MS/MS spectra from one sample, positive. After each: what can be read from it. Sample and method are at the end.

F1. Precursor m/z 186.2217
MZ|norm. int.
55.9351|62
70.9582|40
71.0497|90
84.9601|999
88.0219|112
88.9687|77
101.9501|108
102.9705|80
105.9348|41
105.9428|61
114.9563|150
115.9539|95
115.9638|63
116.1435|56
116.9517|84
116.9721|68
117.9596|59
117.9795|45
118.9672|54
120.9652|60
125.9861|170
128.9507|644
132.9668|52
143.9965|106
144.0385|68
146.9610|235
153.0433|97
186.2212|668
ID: Likely inorganic or metal-containing ion. Estimated probability 0.80. RT 37.6 min.

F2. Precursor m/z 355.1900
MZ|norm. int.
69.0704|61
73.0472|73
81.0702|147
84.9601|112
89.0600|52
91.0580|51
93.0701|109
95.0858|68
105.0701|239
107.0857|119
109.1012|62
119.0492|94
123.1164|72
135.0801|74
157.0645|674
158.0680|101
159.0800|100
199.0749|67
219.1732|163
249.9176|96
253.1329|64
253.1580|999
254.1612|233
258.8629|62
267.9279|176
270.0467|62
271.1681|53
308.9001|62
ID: Likely formula C22H26O4 ([M+H]+, ion C22H27O4+). RT 37.8 min.

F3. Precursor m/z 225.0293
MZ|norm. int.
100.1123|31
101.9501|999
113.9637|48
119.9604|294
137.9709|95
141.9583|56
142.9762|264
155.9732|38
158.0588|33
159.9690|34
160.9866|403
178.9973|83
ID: Likely inorganic or metal-containing ion. Estimated probability 0.80. RT 37.7 min.

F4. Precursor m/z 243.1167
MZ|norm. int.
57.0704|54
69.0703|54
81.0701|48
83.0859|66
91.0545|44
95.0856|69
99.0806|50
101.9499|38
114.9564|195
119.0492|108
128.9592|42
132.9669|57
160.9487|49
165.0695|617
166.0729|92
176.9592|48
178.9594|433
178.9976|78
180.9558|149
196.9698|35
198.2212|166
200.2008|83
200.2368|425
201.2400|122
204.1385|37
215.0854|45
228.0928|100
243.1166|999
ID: Best ion formula, uncertain: C19H15+. This spectrum alone may not be enough to confirm it. RT 37.7 min.

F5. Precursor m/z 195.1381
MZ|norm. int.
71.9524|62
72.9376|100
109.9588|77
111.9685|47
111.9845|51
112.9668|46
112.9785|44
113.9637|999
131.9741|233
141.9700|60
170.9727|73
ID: Likely formula C12H18O2 ([M+H]+, ion C12H19O2+). Some main peaks are unassigned, so the spectrum may be mixed. RT 37.7 min.

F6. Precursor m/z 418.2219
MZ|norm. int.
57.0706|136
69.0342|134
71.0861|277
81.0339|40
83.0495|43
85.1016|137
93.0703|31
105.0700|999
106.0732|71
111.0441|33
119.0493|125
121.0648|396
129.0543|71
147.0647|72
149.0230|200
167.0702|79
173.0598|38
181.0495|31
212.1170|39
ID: Best ion formula, uncertain: C23H32NO6+. Estimated probability 0.67. RT 37.7 min.
Peak formulas, by exact mass: 57.0706 C4H9+ | 69.0342 C4H5O+ | 71.0861 C5H11+ | 83.0495 C5H7O+ | 85.1016 C6H13+ | 105.0700 C8H9+ | 119.0493 C8H7O+ | 121.0648 C8H9O+ | 129.0543 C6H9O3+ | 147.0647 C6H11O4+ | 149.0230 C8H5O3+ | 167.0702 C9H11O3+

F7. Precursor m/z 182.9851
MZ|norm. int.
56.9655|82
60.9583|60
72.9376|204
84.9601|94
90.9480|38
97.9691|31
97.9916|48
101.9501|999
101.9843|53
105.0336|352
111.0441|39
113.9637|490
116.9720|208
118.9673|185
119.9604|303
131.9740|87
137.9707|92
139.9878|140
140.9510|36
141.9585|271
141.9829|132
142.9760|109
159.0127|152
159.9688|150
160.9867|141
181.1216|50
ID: Likely inorganic or metal-containing ion. Estimated probability 0.80. RT 37.6 min.

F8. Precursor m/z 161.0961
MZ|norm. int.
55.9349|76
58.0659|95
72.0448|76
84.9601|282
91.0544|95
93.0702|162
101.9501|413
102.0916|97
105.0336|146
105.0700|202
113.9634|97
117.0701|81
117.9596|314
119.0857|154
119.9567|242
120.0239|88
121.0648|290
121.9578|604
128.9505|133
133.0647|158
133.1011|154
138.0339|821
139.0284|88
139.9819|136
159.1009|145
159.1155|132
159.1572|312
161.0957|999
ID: Best ion formula, uncertain: C11H13O+. May be an in-source fragment. Some main peaks are unassigned, so the spectrum may be mixed. RT 37.6 min.

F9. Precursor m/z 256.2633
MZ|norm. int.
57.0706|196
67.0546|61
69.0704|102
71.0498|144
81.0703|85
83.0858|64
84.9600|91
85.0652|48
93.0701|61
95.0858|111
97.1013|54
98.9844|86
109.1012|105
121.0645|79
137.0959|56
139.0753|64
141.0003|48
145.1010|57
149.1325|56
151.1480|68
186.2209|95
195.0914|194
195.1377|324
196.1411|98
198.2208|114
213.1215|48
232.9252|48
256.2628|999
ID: Best ion formula, uncertain: C16H34NO+. RT 37.7 min.

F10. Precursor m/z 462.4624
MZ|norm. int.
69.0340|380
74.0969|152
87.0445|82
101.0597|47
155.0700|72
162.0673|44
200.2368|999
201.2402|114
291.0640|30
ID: Small ions: 155.0700 C8H11O3+, 87.0445 C4H7O2+, 74.0969 C4H12N+, 69.0340 C4H5O+. No formula scored well. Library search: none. RT 37.7 min.

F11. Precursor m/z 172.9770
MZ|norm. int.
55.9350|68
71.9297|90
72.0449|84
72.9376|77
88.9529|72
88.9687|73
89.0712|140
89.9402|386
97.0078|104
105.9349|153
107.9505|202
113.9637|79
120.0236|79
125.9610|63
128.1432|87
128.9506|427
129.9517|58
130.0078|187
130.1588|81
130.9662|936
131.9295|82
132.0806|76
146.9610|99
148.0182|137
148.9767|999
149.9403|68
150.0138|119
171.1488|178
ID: Likely inorganic or metal-containing ion. Estimated probability 0.80. RT 37.6 min.

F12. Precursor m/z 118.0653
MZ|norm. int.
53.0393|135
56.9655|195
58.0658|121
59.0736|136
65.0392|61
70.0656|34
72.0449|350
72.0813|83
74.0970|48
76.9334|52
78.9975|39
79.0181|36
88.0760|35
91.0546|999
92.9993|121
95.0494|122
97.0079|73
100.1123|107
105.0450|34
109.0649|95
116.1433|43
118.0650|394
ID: The ion is C8H8N+. RT 37.7 min.

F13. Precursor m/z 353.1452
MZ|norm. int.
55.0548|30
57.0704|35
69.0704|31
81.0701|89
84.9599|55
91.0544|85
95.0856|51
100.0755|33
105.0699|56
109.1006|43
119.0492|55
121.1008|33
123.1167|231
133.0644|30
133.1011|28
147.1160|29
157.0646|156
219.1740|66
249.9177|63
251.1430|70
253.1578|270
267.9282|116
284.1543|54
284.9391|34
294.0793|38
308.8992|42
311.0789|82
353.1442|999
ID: Small ions: 157.0646 C11H9O+, 133.1011 C10H13+, 123.1167 C9H15+, 121.1008 C9H13+, 105.0699 C8H9+, 100.0755 C5H10NO+, 95.0856 C7H11+, 91.0544 C7H7+, 81.0701 C6H9+, 69.0704 C5H9+, 57.0704 C4H9+. No formula scored well. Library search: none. RT 37.6 min.

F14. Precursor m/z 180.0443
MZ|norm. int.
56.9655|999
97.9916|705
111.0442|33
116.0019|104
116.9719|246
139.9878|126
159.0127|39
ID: Probably not a sample metabolite as such: calcium adduct ion, CaC6H10N3O+. Estimated probability 0.94. RT 37.7 min.

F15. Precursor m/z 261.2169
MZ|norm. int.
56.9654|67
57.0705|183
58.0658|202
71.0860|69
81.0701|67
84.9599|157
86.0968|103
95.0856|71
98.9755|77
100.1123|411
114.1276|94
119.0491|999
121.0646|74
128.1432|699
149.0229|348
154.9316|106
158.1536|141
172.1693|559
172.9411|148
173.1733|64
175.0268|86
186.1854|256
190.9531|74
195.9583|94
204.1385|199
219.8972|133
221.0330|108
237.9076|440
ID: Losses from the precursor: C2H5NO2 to 186.1854. Small ions: 172.1693 C10H22NO+, 128.1432 C8H18N+, 114.1276 C7H16N+, 100.1123 C6H14N+, 86.0968 C5H12N+, 71.0860 C5H11+. Formula candidates: C13H29N2O3+, score 0.26. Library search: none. RT 37.6 min.

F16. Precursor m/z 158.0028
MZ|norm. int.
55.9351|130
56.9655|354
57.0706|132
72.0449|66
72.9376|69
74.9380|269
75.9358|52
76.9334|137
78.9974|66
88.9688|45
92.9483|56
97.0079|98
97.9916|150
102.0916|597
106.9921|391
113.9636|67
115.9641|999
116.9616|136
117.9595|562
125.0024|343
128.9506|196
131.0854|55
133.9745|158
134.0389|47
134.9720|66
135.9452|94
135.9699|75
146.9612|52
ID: Likely inorganic or metal-containing ion. Estimated probability 0.80. RT 37.6 min.

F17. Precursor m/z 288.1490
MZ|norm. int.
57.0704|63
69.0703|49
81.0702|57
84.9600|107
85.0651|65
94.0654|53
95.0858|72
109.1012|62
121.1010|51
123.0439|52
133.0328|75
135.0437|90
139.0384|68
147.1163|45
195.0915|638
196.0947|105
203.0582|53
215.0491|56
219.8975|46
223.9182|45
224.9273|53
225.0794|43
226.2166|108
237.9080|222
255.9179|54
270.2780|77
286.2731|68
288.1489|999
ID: [M+H]+ of C19H17N3; a weak lead is C.I. Basic Red 9, N=C1C=CC(=C(c2ccc(N)cc2)c2ccc(N)cc2)C=C1 or something close to it. RT 37.7 min.

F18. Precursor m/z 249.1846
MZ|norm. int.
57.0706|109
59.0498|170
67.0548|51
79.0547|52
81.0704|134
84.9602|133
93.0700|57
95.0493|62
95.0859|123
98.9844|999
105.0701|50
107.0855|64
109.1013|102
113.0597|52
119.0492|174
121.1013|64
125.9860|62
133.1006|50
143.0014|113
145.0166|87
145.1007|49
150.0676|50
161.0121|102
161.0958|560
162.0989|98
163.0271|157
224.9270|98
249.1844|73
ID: Likely formula C16H24O2 ([M+H]+, ion C16H25O2+). RT 37.6 min.

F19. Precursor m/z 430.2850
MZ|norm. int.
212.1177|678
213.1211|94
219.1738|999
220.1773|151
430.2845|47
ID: Best ion formula, uncertain: C28H36N3O+. Estimated probability 0.63. RT 37.7 min.
Possible structures for C28H35N3O [M+H]+ (probability): 0.13 CC(C)(C)c1cc(CNC(=Nc2ccccc2)Nc2ccccc2)cc(C(C)(C)C)c1O (in silico) | 0.87 something else
Peak formulas, by exact mass: 212.1177 C13H14N3+ | 219.1738 C15H23O+ | 430.2845 C28H36N3O+ (precursor)

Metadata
Source: Nelumbo nucifera
Acquired on: Q Exactive
Study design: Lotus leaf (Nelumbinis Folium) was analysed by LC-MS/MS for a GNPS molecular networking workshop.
Method: Q Exactive
Material: leaf
Study: Workshop molecular network
